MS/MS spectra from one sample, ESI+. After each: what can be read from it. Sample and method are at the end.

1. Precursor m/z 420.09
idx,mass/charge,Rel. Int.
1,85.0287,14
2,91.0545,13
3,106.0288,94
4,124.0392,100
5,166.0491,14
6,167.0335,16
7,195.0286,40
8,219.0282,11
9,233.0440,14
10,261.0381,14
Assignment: Low-mass fragments fit 124.0392 C6H6NO2+, 91.0545 C7H7+, 85.0287 C4H5O2+. Formula: undetermined. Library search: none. Elutes at 1.5 min.

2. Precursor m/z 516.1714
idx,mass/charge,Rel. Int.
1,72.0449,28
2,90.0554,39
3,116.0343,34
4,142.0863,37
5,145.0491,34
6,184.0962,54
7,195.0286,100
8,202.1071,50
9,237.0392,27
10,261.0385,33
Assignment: Low-mass fragments fit 142.0863 C7H12NO2+, 116.0343 C4H6NO3+, 90.0554 C3H8NO2+, 72.0449 C3H6NO+. Formula: undetermined. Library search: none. Elutes at 1.4 min.

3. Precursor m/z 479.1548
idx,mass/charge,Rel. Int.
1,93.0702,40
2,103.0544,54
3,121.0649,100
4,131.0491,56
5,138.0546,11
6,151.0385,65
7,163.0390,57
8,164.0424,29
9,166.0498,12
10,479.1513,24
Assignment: Low-mass fragments fit 138.0546 C7H8NO2+, 121.0649 C8H9O+, 103.0544 C8H7+, 93.0702 C7H9+. Formula: undetermined. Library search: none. Elutes at 1.9 min.

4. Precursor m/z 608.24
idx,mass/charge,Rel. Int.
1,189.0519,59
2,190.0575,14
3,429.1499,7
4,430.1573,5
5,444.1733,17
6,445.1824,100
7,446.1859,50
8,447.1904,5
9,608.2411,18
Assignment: Tentatively COc1cc(CC(CO)C(CO)Cc2cc(OC)c(OC3OC(CO)C(O)C(O)C3O)c(OC)c2)cc(OC)c1O or a related isomer (C28H40O13, [M+Na]+). Likely class: Lignan glycosides. The selected precursor is its M+1 isotope peak. Elutes at 1.9 min.

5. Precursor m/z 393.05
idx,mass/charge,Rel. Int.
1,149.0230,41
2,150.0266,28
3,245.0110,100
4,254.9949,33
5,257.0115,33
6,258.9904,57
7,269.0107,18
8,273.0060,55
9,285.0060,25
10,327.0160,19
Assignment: Likely metal adduct ion. Elutes at 1.0 min.

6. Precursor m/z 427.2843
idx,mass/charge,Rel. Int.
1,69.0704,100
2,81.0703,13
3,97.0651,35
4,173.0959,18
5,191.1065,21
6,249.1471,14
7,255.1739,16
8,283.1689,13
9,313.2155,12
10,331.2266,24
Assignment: Low-mass fragments fit 173.0959 C12H13O+, 97.0651 C6H9O+, 81.0703 C6H9+. Formula: undetermined. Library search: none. Elutes at 2.1 min.

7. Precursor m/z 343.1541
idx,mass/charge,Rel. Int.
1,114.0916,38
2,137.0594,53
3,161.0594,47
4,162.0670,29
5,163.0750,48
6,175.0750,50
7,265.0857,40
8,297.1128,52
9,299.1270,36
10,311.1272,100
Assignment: Low-mass fragments fit 114.0916 C6H12NO+. Formula: undetermined. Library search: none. Elutes at 1.8 min.

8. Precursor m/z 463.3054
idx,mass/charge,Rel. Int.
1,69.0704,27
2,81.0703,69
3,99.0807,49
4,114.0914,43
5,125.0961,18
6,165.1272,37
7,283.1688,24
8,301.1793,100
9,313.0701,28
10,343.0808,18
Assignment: Low-mass fragments fit 165.1272 C11H17O+, 125.0961 C8H13O+, 114.0914 C6H12NO+, 99.0807 C6H11O+, 81.0703 C6H9+. Formula: undetermined. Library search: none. Elutes at 2.1 min.

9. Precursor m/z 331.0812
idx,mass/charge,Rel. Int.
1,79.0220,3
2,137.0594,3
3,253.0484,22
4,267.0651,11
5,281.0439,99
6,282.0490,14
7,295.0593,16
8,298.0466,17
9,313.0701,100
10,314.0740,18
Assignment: Formula: undetermined. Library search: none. Elutes at 1.1 min.

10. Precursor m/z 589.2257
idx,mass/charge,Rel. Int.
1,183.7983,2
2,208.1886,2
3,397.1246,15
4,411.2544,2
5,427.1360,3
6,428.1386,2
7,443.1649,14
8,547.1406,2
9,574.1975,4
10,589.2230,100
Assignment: Formula: undetermined. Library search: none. Elutes at 2.1 min.

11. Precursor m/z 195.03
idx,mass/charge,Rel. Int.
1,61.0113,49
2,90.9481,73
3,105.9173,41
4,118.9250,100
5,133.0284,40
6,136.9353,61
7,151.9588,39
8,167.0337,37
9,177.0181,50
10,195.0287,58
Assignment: Likely inorganic or metal-containing ion. Elutes at 0.9 min.

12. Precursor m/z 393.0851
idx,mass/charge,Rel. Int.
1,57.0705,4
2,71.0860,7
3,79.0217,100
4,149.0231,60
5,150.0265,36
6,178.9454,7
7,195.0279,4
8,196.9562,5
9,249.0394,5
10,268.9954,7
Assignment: Low-mass fragments fit 149.0231 C8H5O3+, 71.0860 C5H11+. Formula: undetermined. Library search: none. Elutes at 0.9 min.

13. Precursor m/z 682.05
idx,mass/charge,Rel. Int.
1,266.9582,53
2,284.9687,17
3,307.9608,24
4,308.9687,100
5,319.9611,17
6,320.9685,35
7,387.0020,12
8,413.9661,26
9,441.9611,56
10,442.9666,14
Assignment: Likely inorganic or metal-containing ion. Elutes at 0.9 min.

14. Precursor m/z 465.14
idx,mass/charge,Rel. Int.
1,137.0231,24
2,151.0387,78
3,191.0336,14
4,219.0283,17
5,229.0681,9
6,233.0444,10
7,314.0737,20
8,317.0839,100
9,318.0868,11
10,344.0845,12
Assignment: Low-mass fragments fit 151.0387 C8H7O3+, 137.0231 C7H5O3+. Formula: undetermined. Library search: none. Elutes at 2.0 min.

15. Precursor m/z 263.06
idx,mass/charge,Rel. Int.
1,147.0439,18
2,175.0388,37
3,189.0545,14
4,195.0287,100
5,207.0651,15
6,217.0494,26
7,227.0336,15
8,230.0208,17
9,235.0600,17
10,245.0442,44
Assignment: Likely metal adduct ion. Elutes at 1.2 min.

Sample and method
Organism or sample type: Euphorbiaceae
Acquired on: Q-Exactive Plus
Preparation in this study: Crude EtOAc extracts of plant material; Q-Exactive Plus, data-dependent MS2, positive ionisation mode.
This injection: setting: New Caledonia; extract: ethyl acetate; material: plant crude extract; method: Q-Exactive Plus, ddMS2, positive mode
Project: New Caledonian Euphorbiaceae part1
